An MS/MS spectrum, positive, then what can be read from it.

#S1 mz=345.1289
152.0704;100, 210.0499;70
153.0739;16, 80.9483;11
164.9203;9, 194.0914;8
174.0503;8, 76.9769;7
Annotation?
Likely Acetaminophen glucuronide, CC(=O)Nc1ccc(OC2OC(C(=O)O)C(O)C(O)C2O)cc1 or a close isomer (C14H17NO8, [M+NH4]+). (p = 0.84). tR 0.5 min.
Possible structures for C14H17NO8 [M+NH4]+ (probability): Acetaminophen glucuronide, CC(=O)Nc1ccc(OC2OC(C(=O)O)C(O)C(O)C2O)cc1 (0.84); CC(=O)Nc1ccccc1OC1OC(C(=O)O)C(O)C(O)C1O (0.04); none of these (0.12)
Peak assignments: 152.0704: C8H10NO2+

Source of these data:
Organism or sample type: Homo sapiens
MS platform: Q Exactive
Run details: material: blood plasma
Study: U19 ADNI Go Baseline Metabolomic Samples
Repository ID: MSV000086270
